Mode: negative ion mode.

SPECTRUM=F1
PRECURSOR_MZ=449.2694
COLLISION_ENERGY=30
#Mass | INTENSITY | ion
167.346 | 95 | 
281.249 | 999 | C18H33O2-
END
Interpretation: Ion C22H42O7P-, likely [M-H]- of C22H43O7P; structure open. Class: Glycerophospholipids. This scan alone may not settle the call. It comes off at 9.6 min.
Structure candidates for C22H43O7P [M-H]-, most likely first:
  CCCCCCCCC=CCCCCCCCC(=O)OCC(O)COP(=O)(O)OC, p=43%
  CCCCCCCCC=CCCCCCCCC(=O)OC(CO)COP(=O)(O)OC, p=15%
  (2-methoxy-3-phosphonooxypropyl) (Z)-octadec-9-enoate, CCCCCCCCC=CCCCCCCCC(=O)OCC(COP(=O)(O)O)OC, p=4%
  none of these, p=38%

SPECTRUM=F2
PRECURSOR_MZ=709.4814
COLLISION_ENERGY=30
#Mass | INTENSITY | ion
277.216 | 413 | C18H29O2-
279.233 | 999 | C18H31O2-
END
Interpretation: Ion C40H70O8P-, likely [M-H]- of C40H71O8P; structure open. Class: Glycerophospholipids. This scan alone may not settle the call. It comes off at 9.7 min.
Structure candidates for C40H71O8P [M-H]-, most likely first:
  CCC=CCC=CCC=CCCCCCCCC(=O)OC(COC(=O)CCCCCCCC=CCCCCCCCC)COP(=O)(O)OC, p=23%
  CCC=CCC=CCC=CCCCCCCCCCC(=O)OC(COC(=O)CCCCCCCC=CCCCCCC)COP(=O)(O)OC, p=6%
  CCCCC=CCC=CCCCCCCCC(=O)OCC(COP(=O)(O)OCC)OC(=O)CCCCCCCC=CCC=CCCCCC, p=6%
  CCCC=CCC=CCCCCCCCC(=O)OCC(COP(=O)(O)OCCC)OC(=O)CCCCCCCC=CCC=CCCCCC, p=4%
  none of these, p=61%

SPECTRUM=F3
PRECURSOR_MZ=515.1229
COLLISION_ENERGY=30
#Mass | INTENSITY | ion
179.036 | 999 | C9H7O4-
191.054 | 691 | 
END
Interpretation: Likely Isochlorogenic acid A, O=C(C=Cc1ccc(O)c(O)c1)OC1CC(O)(C(=O)O)CC(OC(=O)C=Cc2ccc(O)c(O)c2)C1O or a close isomer (C25H24O12, [M-H]-). This scan alone may not settle the call. It comes off at 9.7 min.
Structure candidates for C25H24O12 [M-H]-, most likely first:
  Isochlorogenic acid A, O=C(C=Cc1ccc(O)c(O)c1)OC1CC(O)(C(=O)O)CC(OC(=O)C=Cc2ccc(O)c(O)c2)C1O, p=29%
  Cynarin, O=C(C=Cc1ccc(O)c(O)c1)OC1CC(OC(=O)C=Cc2ccc(O)c(O)c2)(C(=O)O)CC(O)C1O, p=23%
  3,4-di-O-caffeoylquinic acid, O=C(C=Cc1ccc(O)c(O)c1)OC1CC(O)(C(=O)O)CC(O)C1OC(=O)C=Cc1ccc(O)c(O)c1, p=17%
  O=C(C=Cc1ccc(O)c(O)c1)OC1CC(OC(=O)C=Cc2ccc(O)c(O)c2)C(O)C(O)(C(=O)O)C1, p=4%
  1,4-Dicaffeoylquinic acid, O=C(C=Cc1ccc(O)c(O)c1)OC1C(O)CC(OC(=O)C=Cc2ccc(O)c(O)c2)(C(=O)O)CC1O, p=4%
  none of these, p=23%

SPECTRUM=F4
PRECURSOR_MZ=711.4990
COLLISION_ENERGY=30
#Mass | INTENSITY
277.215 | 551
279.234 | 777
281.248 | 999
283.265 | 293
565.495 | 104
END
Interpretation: Ion C40H72O8P-, likely [M-H]- of C40H73O8P; structure open. It comes off at 9.7 min.

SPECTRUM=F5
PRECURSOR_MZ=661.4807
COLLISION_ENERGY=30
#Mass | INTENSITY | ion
152.995 | 294 | C3H6O5P-
171.004 | 454 | 
255.234 | 999 | C16H31O2-
END
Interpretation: Tentatively the lipid PA 33:0 (C36H71O8P, [M-H]-). This scan alone may not settle the call. The spectrum may be mixed. It comes off at 9.7 min.

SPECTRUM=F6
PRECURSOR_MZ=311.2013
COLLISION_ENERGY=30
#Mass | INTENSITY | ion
149.097 | 999 | C10H13O-
183.012 | 193 | 
END
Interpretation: Ion C21H27O2-, likely [M-H]- of C21H28O2; structure open. Class: Benzene and substituted derivatives. It comes off at 9.7 min.
Structure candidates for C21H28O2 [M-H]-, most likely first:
  2-[(3,5-diethyl-2-hydroxyphenyl)methyl]-4,6-diethylphenol, CCc1cc(CC)c(O)c(Cc2cc(CC)cc(CC)c2O)c1, p=10%
  Cc1cc(Cc2cc(C)c(C(C)C)cc2O)c(O)cc1C(C)C, p=7%
  2-tert-butyl-6-[(3-tert-butyl-2-hydroxyphenyl)methyl]phenol, CC(C)(C)c1cccc(Cc2cccc(C(C)(C)C)c2O)c1O, p=6%
  4-tert-butyl-2-[(5-tert-butyl-2-hydroxyphenyl)methyl]phenol, CC(C)(C)c1ccc(O)c(Cc2cc(C(C)(C)C)ccc2O)c1, p=6%
  none of these, p=71%

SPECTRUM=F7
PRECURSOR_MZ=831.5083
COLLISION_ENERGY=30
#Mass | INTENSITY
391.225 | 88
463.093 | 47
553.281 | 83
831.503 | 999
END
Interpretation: Composition C43H76O13P-; not identified further. This scan alone may not settle the call. It comes off at 9.7 min.

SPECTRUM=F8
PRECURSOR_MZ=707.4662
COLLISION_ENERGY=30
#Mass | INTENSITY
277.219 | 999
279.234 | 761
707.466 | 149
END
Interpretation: Tentative composition C40H68O8P-. This scan alone may not settle the call. It comes off at 9.7 min.

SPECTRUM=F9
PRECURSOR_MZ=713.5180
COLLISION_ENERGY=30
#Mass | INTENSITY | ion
279.233 | 999 | C18H31O2-
283.265 | 559 | C18H35O2-
542.142 | 104 | 
END
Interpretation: Lipid PA 37:2 (C40H75O8P, [M-H]-); chains and positions are not fixed. It comes off at 9.8 min.

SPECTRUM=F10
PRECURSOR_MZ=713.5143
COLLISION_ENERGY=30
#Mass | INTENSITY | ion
279.233 | 999 | C18H31O2-
283.266 | 220 | 
325.317 | 86 | 
713.510 | 274 | C40H74O8P- precursor
END
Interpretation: Likely CCCCCC=CCC=CCCCCCCCC(=O)OC(COC(=O)CCCCCCCCCCCCCCCCC)COP(=O)(O)OC or a close isomer (C40H75O8P, [M-H]-). Class: Glycerophospholipids. It comes off at 9.8 min.
Structure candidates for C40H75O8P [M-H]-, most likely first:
  CCCCCC=CCC=CCCCCCCCC(=O)OC(COC(=O)CCCCCCCCCCCCCCCCC)COP(=O)(O)OC, p=47%
  CCCCC=CCC=CCCCCCCCC(=O)OC(COC(=O)CCCCCCCCCCCCCCCCC)COP(=O)(O)OCC, p=5%
  CCCCCC=CCC=CCCCCCCCC(=O)OC(COC(=O)CCCCCCCCCCCCCCCC)COP(=O)(O)OCC, p=5%
  CCCCCC=CCC=CCCCCCCCC(=O)OC(COC(=O)CCCCCCCCCCCCCCC)COP(=O)(O)OCCC, p=5%
  none of these, p=38%

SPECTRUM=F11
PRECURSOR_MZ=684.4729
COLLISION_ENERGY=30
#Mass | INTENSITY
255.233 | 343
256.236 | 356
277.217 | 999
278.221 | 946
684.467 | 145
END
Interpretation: Likely the lipid PA 35:3 (C38H69O8P, [M-H]-). The selected precursor is its M+1 isotope peak. It comes off at 9.8 min.

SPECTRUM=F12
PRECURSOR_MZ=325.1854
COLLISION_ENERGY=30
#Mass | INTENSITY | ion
144.261 | 82 | 
183.012 | 999 | C8H7O3S-
325.183 | 502 | C18H29O3S- precursor
END
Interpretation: Ion C18H29O3S-, likely [M-H]- of C18H30O3S; structure open. Class: Benzene and substituted derivatives. This scan alone may not settle the call. It comes off at 9.8 min.
Structure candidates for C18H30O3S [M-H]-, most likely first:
  4-dodecan-3-ylbenzenesulfonic acid, CCCCCCCCCC(CC)c1ccc(S(=O)(=O)O)cc1, p=16%
  4-dodecan-6-ylbenzenesulfonic acid, CCCCCCC(CCCCC)c1ccc(S(=O)(=O)O)cc1, p=11%
  4-dodecan-2-ylbenzenesulfonic acid, CCCCCCCCCCC(C)c1ccc(S(=O)(=O)O)cc1, p=6%
  Dodecylbenzenesulfonic acid, CCCCCCCCCCCCc1ccc(S(=O)(=O)O)cc1, p=5%
  none of these, p=62%

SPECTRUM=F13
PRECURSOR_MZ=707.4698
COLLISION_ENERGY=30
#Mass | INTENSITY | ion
277.218 | 999 | C18H29O2-
279.233 | 874 | C18H31O2-
313.824 | 58 | 
END
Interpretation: Ion C40H68O8P-, likely [M-H]- of C40H69O8P; structure open. Class: Glycerophospholipids. This scan alone may not settle the call. It comes off at 9.8 min.
Structure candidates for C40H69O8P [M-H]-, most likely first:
  CCCCCC=CCC=CCC=CCCCCC(=O)OCC(COP(=O)(O)OC)OC(=O)CCCCCCCC=CCC=CCCCCC (in silico), p=14%
  none of these, p=86%

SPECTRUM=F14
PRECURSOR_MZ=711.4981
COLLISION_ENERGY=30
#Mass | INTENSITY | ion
277.218 | 778 | C18H29O2-
279.234 | 500 | 
281.249 | 999 | C18H33O2-
END
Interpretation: Ion C40H72O8P-, likely [M-H]- of C40H73O8P; structure open. Class: Glycerophospholipids. It comes off at 9.9 min.
Structure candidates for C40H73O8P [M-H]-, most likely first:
  CCC=CCC=CCC=CCCCCCCCC(=O)OC(COC(=O)CCCCCCCCCCCCCCCCC)COP(=O)(O)OC, p=30%
  none of these, p=70%

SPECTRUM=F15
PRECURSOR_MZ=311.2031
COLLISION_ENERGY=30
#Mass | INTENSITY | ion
149.097 | 999 | C10H13O-
183.013 | 630 | 
END
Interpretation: Ion C21H27O2-, likely [M-H]- of C21H28O2; structure open. Class: Benzene and substituted derivatives. It comes off at 9.9 min.
Structure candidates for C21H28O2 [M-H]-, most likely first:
  2-[(3,5-diethyl-2-hydroxyphenyl)methyl]-4,6-diethylphenol, CCc1cc(CC)c(O)c(Cc2cc(CC)cc(CC)c2O)c1, p=10%
  Cc1cc(Cc2cc(C)c(C(C)C)cc2O)c(O)cc1C(C)C, p=7%
  2-tert-butyl-6-[(3-tert-butyl-2-hydroxyphenyl)methyl]phenol, CC(C)(C)c1cccc(Cc2cccc(C(C)(C)C)c2O)c1O, p=6%
  4-tert-butyl-2-[(5-tert-butyl-2-hydroxyphenyl)methyl]phenol, CC(C)(C)c1ccc(O)c(Cc2cc(C(C)(C)C)ccc2O)c1, p=6%
  none of these, p=71%

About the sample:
Organism: Ipomoea batatas
MS platform: Shimadzu LCMS-9030
Study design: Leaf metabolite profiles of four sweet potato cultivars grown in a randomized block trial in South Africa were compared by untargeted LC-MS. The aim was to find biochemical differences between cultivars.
This injection: material: leaves; strain: Blesbok; method: reversed-phase C18, negative mode, Shimadzu LCMS-9030 qTOF; extract: 80% methanol
Title: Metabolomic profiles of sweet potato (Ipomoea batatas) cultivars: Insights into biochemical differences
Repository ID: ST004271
